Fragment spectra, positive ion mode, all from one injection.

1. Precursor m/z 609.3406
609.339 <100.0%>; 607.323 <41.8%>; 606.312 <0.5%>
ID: Ion formula C34H50NaO8+; adduct and structure open. Another ion of the same compound would help confirm this. Observed at 6.8 min.

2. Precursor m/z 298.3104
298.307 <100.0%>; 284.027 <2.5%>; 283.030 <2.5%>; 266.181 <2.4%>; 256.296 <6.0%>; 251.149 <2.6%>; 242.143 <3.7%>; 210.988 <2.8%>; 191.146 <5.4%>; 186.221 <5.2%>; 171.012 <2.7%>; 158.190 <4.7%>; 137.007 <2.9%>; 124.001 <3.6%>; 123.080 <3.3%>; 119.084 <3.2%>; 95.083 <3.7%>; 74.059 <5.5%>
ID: Tentative composition C19H40NO+. Observed at 10.1 min.

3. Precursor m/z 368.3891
368.385 <100.0%> [C24H50NO+ precursor]; 366.372 <11.9%>; 326.371 <3.2%>; 326.337 <2.3%> [C21H44NO+ (loss of C3H6)]; 325.326 <5.8%>; 324.324 <32.6%> [C21H42NO+ (loss of C3H8)]; 299.057 <3.1%>; 285.007 <5.4%>; 284.293 <2.1%> [C18H38NO+ (loss of C6H12)]; 268.979 <3.7%>; 266.995 <6.5%>; 237.105 <2.4%>; 228.232 <2.1%> [C14H30NO+]; 177.124 <2.2%>; 144.134 <2.3%>; 116.107 <4.3%> [C6H14NO+]; 102.090 <3.6%> [C5H12NO+]; 97.064 <2.1%> [C6H9O+]
ID: Tentative composition C24H50NO+. This scan alone may not settle the call. Confidence 0.76. Observed at 10.2 min.

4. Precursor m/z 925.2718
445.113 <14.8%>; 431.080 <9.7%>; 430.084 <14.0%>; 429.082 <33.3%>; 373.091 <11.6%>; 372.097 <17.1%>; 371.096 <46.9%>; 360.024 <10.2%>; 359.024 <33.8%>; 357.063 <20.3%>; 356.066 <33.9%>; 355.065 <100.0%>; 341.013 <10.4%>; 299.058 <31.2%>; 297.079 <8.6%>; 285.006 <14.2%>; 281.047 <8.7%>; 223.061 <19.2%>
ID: Likely siloxane background ion. Confidence 0.95. Observed at 10.8 min.

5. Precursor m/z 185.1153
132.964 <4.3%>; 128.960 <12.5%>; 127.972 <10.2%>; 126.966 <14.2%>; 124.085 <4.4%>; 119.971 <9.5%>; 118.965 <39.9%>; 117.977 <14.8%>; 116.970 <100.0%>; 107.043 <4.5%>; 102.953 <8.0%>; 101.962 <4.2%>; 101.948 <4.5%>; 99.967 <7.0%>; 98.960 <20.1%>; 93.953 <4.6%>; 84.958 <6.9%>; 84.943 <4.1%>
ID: Likely inorganic or metal-containing ion. Confidence 0.80. Observed at 11.0 min.

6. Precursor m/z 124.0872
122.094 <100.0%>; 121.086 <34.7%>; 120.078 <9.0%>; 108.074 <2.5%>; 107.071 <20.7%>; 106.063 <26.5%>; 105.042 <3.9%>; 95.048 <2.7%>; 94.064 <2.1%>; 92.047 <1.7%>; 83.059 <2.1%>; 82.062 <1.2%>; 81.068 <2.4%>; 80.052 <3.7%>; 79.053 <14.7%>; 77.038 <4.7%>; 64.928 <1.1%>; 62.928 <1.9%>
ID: Tentative composition C6H10N3+. This scan alone may not settle the call. Some main peaks are unassigned, so the spectrum may be mixed. Observed at 12.1 min.

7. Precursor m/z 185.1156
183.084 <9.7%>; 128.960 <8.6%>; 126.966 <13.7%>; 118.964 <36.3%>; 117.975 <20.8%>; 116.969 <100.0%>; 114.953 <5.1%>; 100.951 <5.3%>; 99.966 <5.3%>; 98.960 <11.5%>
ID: Likely inorganic or metal-containing ion. Confidence 0.80. Observed at 11.6 min.

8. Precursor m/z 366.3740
366.370 <75.1%> [C24H48NO+ precursor]; 349.344 <59.4%> [C24H45O+ (loss of NH3)]; 331.333 <36.7%> [C24H43+ (loss of H2O + NH3)]; 324.326 <44.9%> [C21H42NO+ (loss of C3H6)]; 163.146 <50.8%> [C12H19+]; 149.132 <63.3%> [C11H17+]; 139.110 <43.2%> [C9H15O+]; 135.116 <100.0%> [C10H15+]; 125.094 <33.8%> [C8H13O+]; 121.100 <81.3%> [C9H13+]; 114.091 <44.0%> [C6H12NO+]; 111.115 <43.4%> [C8H15+]; 111.080 <32.1%> [C7H11O+]; 109.100 <55.4%> [C8H13+]; 97.101 <84.0%> [C7H13+]; 97.065 <34.9%> [C6H9O+]; 95.084 <33.4%> [C7H11+]; 83.085 <64.0%> [C6H11+]
ID: A weak lead: FA 24:1 amide, C24H47NO, [M+H]+. Confidence 0.53. Observed at 9.8 min.

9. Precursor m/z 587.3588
584.552 <4.1%>; 307.257 <2.9%>; 306.247 <5.6%>; 305.244 <43.1%> [C20H33O2+]; 283.260 <3.1%>; 264.166 <5.9%>; 263.162 <29.7%> [C16H23O3+]; 219.136 <8.7%> [C14H19O2+]; 218.124 <9.1%>; 217.122 <47.4%> [C14H17O2+]; 208.102 <4.6%>; 207.100 <36.2%> [C12H15O3+]; 178.130 <12.9%>; 177.127 <100.0%> [C12H17O+]; 163.075 <13.7%> [C10H11O2+]; 161.059 <16.5%> [C10H9O2+]; 121.063 <11.3%> [C8H9O+]; 87.045 <8.6%> [C4H7O2+]
ID: [M+H]+ of C34H50O8; probably Cc1cc(CCC(=O)OCCOCCOCCOC(=O)CCc2cc(C)c(O)c(C(C)(C)C)c2)cc(C(C)(C)C)c1O or a near isomer. Class: Benzene and substituted derivatives. Confidence 0.87. Observed at 7.5 min.
Possible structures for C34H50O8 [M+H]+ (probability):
Cc1cc(CCC(=O)OCCOCCOCCOC(=O)CCc2cc(C)c(O)c(C(C)(C)C)c2)cc(C(C)(C)C)c1O (0.29)
CCC(C)c1cc(CCC(=O)OCCOCCOCCOC(=O)CCc2cc(C)c(O)c(C(C)CC)c2)cc(C)c1O (0.04)
Cc1cc(O)c(C(C)(C)C)cc1CCC(=O)OCCOCCOCCOC(=O)CCc1cc(C)c(O)c(C(C)(C)C)c1 (0.04)
Cc1cc(CCC(=O)OCCOCCOCCOC(=O)CCc2cc(C)c(O)cc2C(C)(C)C)c(C(C)(C)C)cc1O (0.04)
Cc1c(CCC(=O)OCCOCCOCCOC(=O)CCc2ccc(O)c(C(C)(C)C)c2C)ccc(O)c1C(C)(C)C (0.03)
other (0.56)

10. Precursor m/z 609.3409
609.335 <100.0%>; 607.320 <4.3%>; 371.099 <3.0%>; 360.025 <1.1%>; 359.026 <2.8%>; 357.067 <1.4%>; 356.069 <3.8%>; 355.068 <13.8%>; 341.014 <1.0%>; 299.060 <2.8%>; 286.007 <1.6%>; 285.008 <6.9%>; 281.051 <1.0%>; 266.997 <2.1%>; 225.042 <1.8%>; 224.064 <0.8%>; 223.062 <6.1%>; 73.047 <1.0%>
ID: Likely siloxane background ion. Confidence 0.95. Observed at 9.0 min.

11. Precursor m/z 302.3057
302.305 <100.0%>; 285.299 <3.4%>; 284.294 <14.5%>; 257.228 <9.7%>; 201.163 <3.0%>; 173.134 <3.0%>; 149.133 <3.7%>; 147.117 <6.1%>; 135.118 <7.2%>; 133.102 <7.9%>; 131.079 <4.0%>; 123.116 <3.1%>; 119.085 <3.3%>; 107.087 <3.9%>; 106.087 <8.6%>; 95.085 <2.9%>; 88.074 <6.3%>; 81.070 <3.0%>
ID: Tentative composition C18H40NO2+. Observed at 5.9 min.

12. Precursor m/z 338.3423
338.339 <71.0%> [C22H44NO+ precursor]; 303.302 <43.5%> [C22H39+ (loss of H2O + NH3)]; 163.146 <41.3%> [C12H19+]; 149.131 <68.7%> [C11H17+]; 135.116 <84.8%> [C10H15+]; 121.100 <80.4%> [C9H13+]; 114.090 <52.8%> [C6H12NO+]; 111.080 <52.4%> [C7H11O+]; 109.100 <46.4%> [C8H13+]; 107.085 <57.7%> [C8H11+]; 100.075 <63.1%> [C5H10NO+]; 97.100 <94.6%> [C7H13+]; 97.064 <53.0%> [C6H9O+]; 95.085 <69.4%> [C7H11+]; 93.069 <45.1%> [C7H9+]; 83.085 <100.0%> [C6H11+]; 81.070 <42.7%> [C6H9+]; 69.069 <46.3%> [C5H9+]
ID: A weak lead: FA 22:1 amide, C22H43NO, [M+H]+. Confidence 0.50. Observed at 9.2 min.

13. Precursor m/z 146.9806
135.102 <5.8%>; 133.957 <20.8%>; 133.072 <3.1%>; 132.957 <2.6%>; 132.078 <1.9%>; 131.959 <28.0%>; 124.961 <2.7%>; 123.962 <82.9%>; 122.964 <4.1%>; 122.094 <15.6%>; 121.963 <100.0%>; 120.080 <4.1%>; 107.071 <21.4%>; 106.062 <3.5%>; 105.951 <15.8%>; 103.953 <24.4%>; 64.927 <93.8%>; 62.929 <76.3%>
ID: Likely inorganic or metal-containing ion. Confidence 0.80. Observed at 12.1 min.

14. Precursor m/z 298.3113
298.309 <100.0%> [C19H40NO+ precursor]; 296.290 <1.5%>; 283.030 <2.1%>; 280.293 <2.3%>; 256.262 <1.6%> [C16H34NO+ (loss of C3H6)]; 242.138 <1.4%>; 181.098 <1.5%>; 158.189 <3.4%> [C10H24N+]; 133.100 <1.7%>; 116.107 <3.4%> [C6H14NO+]; 109.100 <1.7%> [C8H13+]; 102.090 <3.0%> [C5H12NO+]; 91.054 <1.7%>; 74.060 <1.4%> [C3H8NO+]; 71.048 <1.3%> [C4H7O+]
ID: Tentative composition C19H40NO+. Confidence 0.81. Observed at 8.5 min.
Possible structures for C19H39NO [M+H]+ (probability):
N-decyl-7-methyloctanamide, CCCCCCCCCCNC(=O)CCCCCC(C)C (0.17)
Hexadecanoic acid propylamide, CCCCCCCCCCCCCCCC(=O)NCCC (0.06)
N-methyloctadecanamide, CCCCCCCCCCCCCCCCCC(=O)NC (0.04)
other (0.73)

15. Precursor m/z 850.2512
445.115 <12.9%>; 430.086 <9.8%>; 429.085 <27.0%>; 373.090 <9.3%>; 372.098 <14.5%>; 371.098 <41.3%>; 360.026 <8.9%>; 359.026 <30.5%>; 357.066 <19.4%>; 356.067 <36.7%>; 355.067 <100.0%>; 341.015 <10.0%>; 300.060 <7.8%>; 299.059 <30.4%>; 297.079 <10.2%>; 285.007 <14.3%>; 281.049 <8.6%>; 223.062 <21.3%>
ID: Likely siloxane background ion. Confidence 0.95. Observed at 10.4 min.

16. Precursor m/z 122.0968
122.095 <100.0%> [C8H12N+ precursor]; 120.079 <9.8%>; 108.076 <1.5%>; 107.071 <19.8%>; 106.064 <22.2%> [C7H8N+ (loss of CH4)]; 105.044 <3.1%>; 96.049 <0.5%>; 95.048 <3.0%>; 94.064 <1.8%> [C6H8N+ (loss of C2H4)]; 92.048 <1.2%> [C6H6N+ (loss of C2H6)]; 83.060 <1.1%>; 81.069 <2.6%> [C6H9+ (loss of C2H3N)]; 80.052 <1.5%>; 79.054 <12.8%> [C6H7+ (loss of C2H5N)]; 77.038 <3.7%> [C6H5+ (loss of C2H7N)]; 66.045 <0.6%>; 65.039 <0.6%>
ID: Ion C8H12N+, likely [M+H]+ of C8H11N; structure open. Confidence 0.89. Observed at 12.2 min.
Possible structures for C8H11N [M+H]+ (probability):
2,4,6-Trimethylpyridine, Cc1cc(C)nc(C)c1 (0.11)
3,5-Xylidine, Cc1cc(C)cc(N)c1 (0.04)
2,3-Xylidine, Cc1cccc(N)c1C (0.03)
2,4-Dimethylaniline, Cc1ccc(N)c(C)c1 (0.03)
other (0.79)

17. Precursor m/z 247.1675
166.118 <5.7%>; 165.113 <10.4%> [C8H13N4+ (loss of C4H6N2)]; 149.096 <5.3%>; 148.086 <15.4%> [C8H10N3+ (loss of C4H9N3)]; 125.088 <10.1%>; 124.085 <100.0%> [C6H10N3+]; 107.059 <7.4%> [C6H7N2+]; 84.957 <5.4%>
ID: Tentative composition C12H19N6+. Confidence 0.74. Observed at 10.4 min.

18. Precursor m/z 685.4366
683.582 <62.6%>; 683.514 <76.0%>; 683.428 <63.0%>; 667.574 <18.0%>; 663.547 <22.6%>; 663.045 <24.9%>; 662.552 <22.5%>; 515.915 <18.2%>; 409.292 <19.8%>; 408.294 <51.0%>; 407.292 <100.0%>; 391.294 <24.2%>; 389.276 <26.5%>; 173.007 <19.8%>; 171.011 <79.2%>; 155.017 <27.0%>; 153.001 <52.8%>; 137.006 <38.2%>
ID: Ion formula C42H63NaO4P+; adduct and structure open. Another ion of the same compound would help confirm this. Observed at 11.2 min.

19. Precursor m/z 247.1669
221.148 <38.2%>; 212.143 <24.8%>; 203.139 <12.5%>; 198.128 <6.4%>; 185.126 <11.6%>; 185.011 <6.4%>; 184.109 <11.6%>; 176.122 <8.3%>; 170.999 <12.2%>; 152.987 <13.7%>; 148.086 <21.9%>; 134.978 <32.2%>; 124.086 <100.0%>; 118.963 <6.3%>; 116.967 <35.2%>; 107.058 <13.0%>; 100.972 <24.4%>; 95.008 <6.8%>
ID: Tentative composition C12H19N6+. This scan alone may not settle the call. Observed at 8.6 min.

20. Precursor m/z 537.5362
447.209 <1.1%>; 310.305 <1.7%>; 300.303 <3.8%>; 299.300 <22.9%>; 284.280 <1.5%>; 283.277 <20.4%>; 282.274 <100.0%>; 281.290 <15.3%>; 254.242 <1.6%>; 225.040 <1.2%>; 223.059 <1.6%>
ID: Ion formula C34H69N2O2+; adduct and structure open. This scan alone may not settle the call. Some main peaks are unassigned, so the spectrum may be mixed. Observed at 11.4 min.

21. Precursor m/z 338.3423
338.339 <100.0%> [C22H44NO+ precursor]; 297.334 <3.3%>; 296.330 <15.5%> [C20H42N+ (loss of C2H2O)]; 284.331 <6.7%> [C19H42N+ (loss of C3H2O)]; 149.132 <4.7%> [C11H17+]; 135.115 <6.5%> [C10H15+]; 128.106 <3.6%> [C7H14NO+]; 121.099 <5.2%> [C9H13+]; 114.091 <5.0%> [C6H12NO+]; 111.116 <3.4%> [C8H15+]; 107.085 <4.2%> [C8H11+]; 100.075 <6.8%> [C5H10NO+]; 97.100 <9.0%> [C7H13+]; 95.085 <5.6%> [C7H11+]; 86.060 <7.7%> [C4H8NO+]; 83.085 <6.8%> [C6H11+]; 81.070 <3.4%> [C6H9+]; 74.060 <3.5%> [C3H8NO+]
ID: Ion C22H44NO+, likely [M+H]+ of C22H43NO; structure open. Confidence 0.85. Observed at 9.7 min.

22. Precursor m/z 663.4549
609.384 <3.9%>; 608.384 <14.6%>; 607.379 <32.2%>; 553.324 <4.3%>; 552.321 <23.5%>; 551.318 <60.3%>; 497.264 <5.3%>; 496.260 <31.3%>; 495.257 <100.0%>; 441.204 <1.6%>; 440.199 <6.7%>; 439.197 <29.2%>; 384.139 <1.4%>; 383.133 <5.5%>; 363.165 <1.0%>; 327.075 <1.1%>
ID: Ion formula C42H64O4P+; adduct and structure open. This scan alone may not settle the call. Some main peaks are unassigned, so the spectrum may be mixed. Observed at 11.2 min.

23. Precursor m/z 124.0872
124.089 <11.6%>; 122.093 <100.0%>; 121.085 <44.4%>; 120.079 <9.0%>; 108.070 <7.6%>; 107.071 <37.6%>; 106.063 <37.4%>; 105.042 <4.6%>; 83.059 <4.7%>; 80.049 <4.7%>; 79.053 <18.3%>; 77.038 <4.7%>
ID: Tentative composition C6H10N3+. This scan alone may not settle the call. Some main peaks are unassigned, so the spectrum may be mixed. Observed at 11.5 min.

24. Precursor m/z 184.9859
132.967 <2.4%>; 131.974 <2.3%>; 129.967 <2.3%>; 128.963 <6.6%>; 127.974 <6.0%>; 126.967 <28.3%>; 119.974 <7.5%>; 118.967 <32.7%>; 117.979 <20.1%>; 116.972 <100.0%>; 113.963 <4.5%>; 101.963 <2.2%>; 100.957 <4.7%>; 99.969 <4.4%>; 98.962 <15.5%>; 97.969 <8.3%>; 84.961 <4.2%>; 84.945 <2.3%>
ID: Likely inorganic or metal-containing ion. Confidence 0.80. Observed at 12.2 min.

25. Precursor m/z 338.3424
338.339 <68.9%> [C22H44NO+ precursor]; 163.147 <53.1%> [C12H19+]; 149.131 <77.0%> [C11H17+]; 139.110 <36.3%> [C9H15O+]; 135.116 <100.0%> [C10H15+]; 128.105 <48.3%> [C7H14NO+]; 125.095 <41.0%> [C8H13O+]; 121.100 <87.4%> [C9H13+]; 114.091 <58.8%> [C6H12NO+]; 111.116 <36.8%> [C8H15+]; 109.100 <46.2%> [C8H13+]; 107.084 <37.6%> [C8H11+]; 100.075 <67.6%> [C5H10NO+]; 97.100 <86.4%> [C7H13+]; 97.063 <35.0%> [C6H9O+]; 95.085 <53.7%> [C7H11+]; 83.085 <97.1%> [C6H11+]; 81.070 <41.8%> [C6H9+]
ID: A weak lead: FA 22:1 amide, C22H43NO, [M+H]+. Confidence 0.50. Observed at 10.2 min.

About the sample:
Mass spectrometer: maXis
Study design: Tyrosine hydroxylase (TH)-expressing gut-associated neurons in mice were chemogenetically activated with an excitatory DREADD and C21, compared with control virus mice. Fecal samples were collected before and during treatment, and cecal contents at the end, for untargeted metabolomics.
This injection: run type: blank
MassIVE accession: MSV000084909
